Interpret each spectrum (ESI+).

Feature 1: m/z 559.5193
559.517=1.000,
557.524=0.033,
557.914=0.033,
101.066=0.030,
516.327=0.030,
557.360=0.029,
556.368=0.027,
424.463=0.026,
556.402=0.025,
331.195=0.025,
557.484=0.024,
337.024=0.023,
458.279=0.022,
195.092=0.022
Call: Ion formula probably C34H68N2NaO2+. This ion alone may not settle the call. Retention 10.4 min.

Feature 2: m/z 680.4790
663.455=1.000 C42H64O4P+,
495.266=0.610 C30H40O4P+,
551.330=0.522 C34H48O4P+,
664.459=0.507 C42H65O4P+•,
607.392=0.454 C38H56O4P+,
365.135=0.399,
439.201=0.365 C26H32O4P+,
337.103=0.245,
496.267=0.200,
552.334=0.200,
327.079=0.184,
677.411=0.151,
366.140=0.147,
383.141=0.138 C22H24O4P+
Call: Likely Tris(2,4-di-tert-butylphenyl)phosphate, CC(C)(C)c1ccc(OP(=O)(Oc2ccc(C(C)(C)C)cc2C(C)(C)C)Oc2ccc(C(C)(C)C)cc2C(C)(C)C)c(C(C)(C)C)c1 (C42H63O4P, [M+NH4]+). Class: Organic phosphoric acids and derivatives. Retention 10.3 min.
Candidates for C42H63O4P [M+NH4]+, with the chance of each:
- Tris(2,4-di-tert-butylphenyl)phosphate, CC(C)(C)c1ccc(OP(=O)(Oc2ccc(C(C)(C)C)cc2C(C)(C)C)Oc2ccc(C(C)(C)C)cc2C(C)(C)C)c(C(C)(C)C)c1: 0.79
- something else: 0.21

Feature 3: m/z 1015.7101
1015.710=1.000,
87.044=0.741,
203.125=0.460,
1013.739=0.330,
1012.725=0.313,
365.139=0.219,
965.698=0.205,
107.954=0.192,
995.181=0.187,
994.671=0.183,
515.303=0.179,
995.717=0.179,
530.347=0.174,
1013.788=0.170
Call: By mass alone: 87.044 C4H7O2+. Retention 10.2 min.

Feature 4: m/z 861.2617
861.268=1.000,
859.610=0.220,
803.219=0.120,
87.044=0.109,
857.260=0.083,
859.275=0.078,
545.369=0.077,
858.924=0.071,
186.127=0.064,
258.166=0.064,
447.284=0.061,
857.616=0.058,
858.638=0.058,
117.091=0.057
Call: By mass alone: 117.091 C6H13O2+, 87.044 C4H7O2+. Retention 10.3 min.

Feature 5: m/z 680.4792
663.450=1.000 C42H64O4P+,
495.263=0.604 C30H40O4P+,
551.327=0.500 C34H48O4P+,
664.457=0.495 C42H65O4P+•,
607.388=0.476 C38H56O4P+,
439.202=0.423 C26H32O4P+,
365.135=0.355,
383.139=0.297 C22H24O4P+,
552.331=0.208,
337.103=0.183,
327.076=0.167 C18H16O4P+,
677.410=0.163,
496.268=0.157,
608.391=0.143
Call: Likely Tris(2,4-di-tert-butylphenyl)phosphate, CC(C)(C)c1ccc(OP(=O)(Oc2ccc(C(C)(C)C)cc2C(C)(C)C)Oc2ccc(C(C)(C)C)cc2C(C)(C)C)c(C(C)(C)C)c1 (C42H63O4P, [M+NH4]+). Class: Organic phosphoric acids and derivatives. Retention 10.3 min.
Candidates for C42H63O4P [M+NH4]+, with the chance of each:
- Tris(2,4-di-tert-butylphenyl)phosphate, CC(C)(C)c1ccc(OP(=O)(Oc2ccc(C(C)(C)C)cc2C(C)(C)C)Oc2ccc(C(C)(C)C)cc2C(C)(C)C)c(C(C)(C)C)c1: 0.76
- something else: 0.24

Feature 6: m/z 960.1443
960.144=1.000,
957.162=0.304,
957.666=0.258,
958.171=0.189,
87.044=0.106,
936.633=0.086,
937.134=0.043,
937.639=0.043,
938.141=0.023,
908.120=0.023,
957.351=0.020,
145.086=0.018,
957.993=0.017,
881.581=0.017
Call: By mass alone: 145.086 C7H13O3+, 87.044 C4H7O2+. Retention 9.9 min.

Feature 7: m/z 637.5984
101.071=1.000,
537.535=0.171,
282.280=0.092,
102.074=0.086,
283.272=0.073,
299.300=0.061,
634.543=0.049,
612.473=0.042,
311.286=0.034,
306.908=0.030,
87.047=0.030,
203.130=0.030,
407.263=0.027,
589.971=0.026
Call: Likely inorganic or metal-containing ion. This scan alone may not settle the call. Retention 10.5 min.

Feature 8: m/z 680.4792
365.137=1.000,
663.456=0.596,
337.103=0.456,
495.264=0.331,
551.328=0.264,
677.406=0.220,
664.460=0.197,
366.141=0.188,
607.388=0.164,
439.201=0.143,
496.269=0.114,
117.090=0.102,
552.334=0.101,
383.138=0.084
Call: Ion formula probably C42H67NO4P+. Retention 10.3 min.

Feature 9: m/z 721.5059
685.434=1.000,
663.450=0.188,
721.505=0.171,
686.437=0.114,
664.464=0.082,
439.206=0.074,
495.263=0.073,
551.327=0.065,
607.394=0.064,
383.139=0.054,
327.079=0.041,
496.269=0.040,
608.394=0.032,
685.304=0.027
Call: Ion formula probably C44H70N2O4P+. This ion alone may not settle the call. Much of the strong signal is not assigned to this ion. Retention 10.3 min.

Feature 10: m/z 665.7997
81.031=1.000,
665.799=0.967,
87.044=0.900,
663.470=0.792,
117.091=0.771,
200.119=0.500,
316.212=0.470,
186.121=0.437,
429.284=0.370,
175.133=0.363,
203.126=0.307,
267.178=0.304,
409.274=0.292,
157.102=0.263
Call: Likely inorganic or metal-containing ion. This scan alone may not settle the call. Retention 10.0 min.

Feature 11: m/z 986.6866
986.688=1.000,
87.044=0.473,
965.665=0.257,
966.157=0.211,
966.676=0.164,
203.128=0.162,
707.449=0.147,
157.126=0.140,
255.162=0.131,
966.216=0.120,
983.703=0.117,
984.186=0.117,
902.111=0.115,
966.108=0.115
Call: Precursor loses HF to 966.676. By mass alone: 87.044 C4H7O2+. Retention 10.0 min.

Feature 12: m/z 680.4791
663.453=1.000 C42H64O4P+,
495.267=0.814 C30H40O4P+,
551.329=0.718 C34H48O4P+,
365.137=0.661,
607.388=0.547 C38H56O4P+,
439.205=0.508 C26H32O4P+,
337.104=0.474,
664.451=0.474 C41H63NO4P+,
496.272=0.267,
552.331=0.259,
677.408=0.247,
366.136=0.229 C22H23O3P+•,
608.392=0.190,
327.078=0.185
Call: Ion formula probably C42H67NO4P+. Class: Organic phosphoric acids and derivatives. Retention 10.3 min.

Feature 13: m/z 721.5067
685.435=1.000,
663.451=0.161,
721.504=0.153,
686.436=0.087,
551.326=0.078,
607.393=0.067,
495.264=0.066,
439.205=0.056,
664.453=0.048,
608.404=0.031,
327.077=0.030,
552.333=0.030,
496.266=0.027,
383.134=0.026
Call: Ion formula probably C44H70N2O4P+. This ion alone may not settle the call. Much of the strong signal is not assigned to this ion. Retention 10.3 min.

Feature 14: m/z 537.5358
282.278=1.000 C18H36NO+,
537.536=0.407 C34H69N2O2+ precursor,
283.284=0.192,
281.295=0.173 C18H37N2+,
299.306=0.161 C18H39N2O+,
300.308=0.047,
310.308=0.018,
535.330=0.018
Call: [M+H]+ of C34H68N2O2; a weak lead is N-[2-(hexadecanoylamino)ethyl]hexadecanamide, CCCCCCCCCCCCCCCC(=O)NCCNC(=O)CCCCCCCCCCCCCCC or something close to it. Class: Fatty Acyls. Retention 10.4 min.
Candidates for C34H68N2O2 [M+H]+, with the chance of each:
- N-[2-(hexadecanoylamino)ethyl]hexadecanamide, CCCCCCCCCCCCCCCC(=O)NCCNC(=O)CCCCCCCCCCCCCCC: 0.68
- something else: 0.32

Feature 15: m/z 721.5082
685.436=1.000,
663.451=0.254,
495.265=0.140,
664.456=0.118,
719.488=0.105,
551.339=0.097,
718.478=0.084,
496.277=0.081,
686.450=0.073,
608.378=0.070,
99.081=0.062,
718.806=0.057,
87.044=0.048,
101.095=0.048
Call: Ion formula probably C44H70N2O4P+. This ion alone may not settle the call. Much of the strong signal is not assigned to this ion. Retention 10.3 min.

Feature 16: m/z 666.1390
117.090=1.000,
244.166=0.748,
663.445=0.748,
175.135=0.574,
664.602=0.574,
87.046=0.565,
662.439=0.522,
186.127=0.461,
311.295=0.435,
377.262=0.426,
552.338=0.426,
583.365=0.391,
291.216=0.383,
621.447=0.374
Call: Likely inorganic or metal-containing ion. This scan alone may not settle the call. Retention 9.9 min.

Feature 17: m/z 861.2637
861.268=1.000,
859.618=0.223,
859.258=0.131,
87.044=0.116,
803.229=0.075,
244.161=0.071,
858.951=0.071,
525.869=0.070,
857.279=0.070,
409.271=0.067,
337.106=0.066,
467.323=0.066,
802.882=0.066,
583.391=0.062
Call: By mass alone: 87.044 C4H7O2+. Retention 10.4 min.

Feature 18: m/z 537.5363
282.280=1.000 C18H36NO+,
537.536=0.505 C34H69N2O2+ precursor,
283.283=0.200,
281.294=0.177 C18H37N2+,
299.305=0.174 C18H39N2O+,
300.308=0.027,
254.246=0.017,
284.288=0.017,
282.196=0.010
Call: [M+H]+ of C34H68N2O2; a weak lead is N-[2-(hexadecanoylamino)ethyl]hexadecanamide, CCCCCCCCCCCCCCCC(=O)NCCNC(=O)CCCCCCCCCCCCCCC or something close to it. Class: Fatty Acyls. Retention 10.5 min.
Candidates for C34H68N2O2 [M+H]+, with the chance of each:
- N-[2-(hexadecanoylamino)ethyl]hexadecanamide, CCCCCCCCCCCCCCCC(=O)NCCNC(=O)CCCCCCCCCCCCCCC: 0.68
- something else: 0.32

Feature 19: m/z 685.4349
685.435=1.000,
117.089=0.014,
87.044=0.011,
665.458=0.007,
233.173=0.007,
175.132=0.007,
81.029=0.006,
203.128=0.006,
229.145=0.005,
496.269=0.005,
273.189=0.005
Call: Ion formula probably C42H63NaO4P+. This ion alone may not settle the call. Retention 10.3 min.

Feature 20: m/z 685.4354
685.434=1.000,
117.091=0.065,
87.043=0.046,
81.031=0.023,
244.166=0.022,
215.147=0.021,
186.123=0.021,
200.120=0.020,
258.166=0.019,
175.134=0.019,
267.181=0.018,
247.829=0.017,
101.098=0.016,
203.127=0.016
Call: Ion formula probably C42H63NaO4P+. This ion alone may not settle the call. Retention 10.2 min.

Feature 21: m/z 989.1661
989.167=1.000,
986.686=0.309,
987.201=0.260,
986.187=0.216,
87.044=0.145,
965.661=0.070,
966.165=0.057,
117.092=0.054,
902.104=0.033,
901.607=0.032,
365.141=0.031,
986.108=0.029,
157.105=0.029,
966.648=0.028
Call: By mass alone: 117.092 C6H13O2+, 87.044 C4H7O2+. Retention 10.0 min.

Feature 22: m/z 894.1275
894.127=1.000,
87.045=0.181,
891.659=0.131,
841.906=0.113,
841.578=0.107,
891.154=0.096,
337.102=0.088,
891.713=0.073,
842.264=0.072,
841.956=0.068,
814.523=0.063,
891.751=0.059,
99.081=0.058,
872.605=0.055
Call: By mass alone: 99.081 C6H11O+, 87.045 C4H7O2+. Retention 10.1 min.

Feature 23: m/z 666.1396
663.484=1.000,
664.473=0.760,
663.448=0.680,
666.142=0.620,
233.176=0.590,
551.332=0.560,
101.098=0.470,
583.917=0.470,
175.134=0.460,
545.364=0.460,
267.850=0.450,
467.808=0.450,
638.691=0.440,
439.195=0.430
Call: Likely inorganic or metal-containing ion. This scan alone may not settle the call. Retention 9.9 min.

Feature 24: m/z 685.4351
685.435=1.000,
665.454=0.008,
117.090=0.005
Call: Ion formula probably C42H63NaO4P+. This ion alone may not settle the call. Retention 10.3 min.

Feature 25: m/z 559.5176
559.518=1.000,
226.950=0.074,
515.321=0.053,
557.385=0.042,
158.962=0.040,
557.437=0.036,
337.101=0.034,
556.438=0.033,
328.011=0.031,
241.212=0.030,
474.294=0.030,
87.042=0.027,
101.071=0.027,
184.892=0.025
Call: The ion is C34H68N2NaO2+. This ion alone may not settle the call. Retention 10.4 min.

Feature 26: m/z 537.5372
282.280=1.000 C18H36NO+,
537.538=0.491 C34H69N2O2+ precursor,
299.302=0.136,
281.296=0.104 C18H37N2+,
283.283=0.081,
300.308=0.063,
310.307=0.040,
158.962=0.027,
337.110=0.027,
101.072=0.022,
534.354=0.016,
476.387=0.015,
257.036=0.015,
280.848=0.015
Call: [M+H]+ of C34H68N2O2; a weak lead is N-[2-(hexadecanoylamino)ethyl]hexadecanamide, CCCCCCCCCCCCCCCC(=O)NCCNC(=O)CCCCCCCCCCCCCCC or something close to it. This scan alone may not settle the call. Retention 10.4 min.
Candidates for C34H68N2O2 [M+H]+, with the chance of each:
- N-[2-(hexadecanoylamino)ethyl]hexadecanamide, CCCCCCCCCCCCCCCC(=O)NCCNC(=O)CCCCCCCCCCCCCCC: 0.70
- something else: 0.30

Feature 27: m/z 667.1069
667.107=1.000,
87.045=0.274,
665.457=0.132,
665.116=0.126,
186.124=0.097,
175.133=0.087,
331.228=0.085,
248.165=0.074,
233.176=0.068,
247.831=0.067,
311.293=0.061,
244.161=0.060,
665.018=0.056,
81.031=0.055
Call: Likely inorganic or metal-containing ion. This scan alone may not settle the call. Retention 10.1 min.

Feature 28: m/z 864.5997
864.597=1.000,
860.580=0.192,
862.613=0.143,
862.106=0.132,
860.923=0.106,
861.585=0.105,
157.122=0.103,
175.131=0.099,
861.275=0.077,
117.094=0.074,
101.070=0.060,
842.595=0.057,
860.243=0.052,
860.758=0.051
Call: By mass alone: 157.122 C9H17O2+, 101.070 C4H9N2O+. Retention 9.9 min.

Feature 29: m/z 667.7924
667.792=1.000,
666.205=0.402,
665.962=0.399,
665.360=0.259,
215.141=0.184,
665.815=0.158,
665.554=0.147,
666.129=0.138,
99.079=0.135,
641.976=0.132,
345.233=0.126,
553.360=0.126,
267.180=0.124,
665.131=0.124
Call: Likely inorganic or metal-containing ion. This scan alone may not settle the call. Retention 9.9 min.

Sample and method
Mass spectrometer: maXis
Study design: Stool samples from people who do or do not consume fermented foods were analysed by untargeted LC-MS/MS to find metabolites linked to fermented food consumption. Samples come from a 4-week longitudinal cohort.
Run details: run type: blank
Study: Danone fermentation study
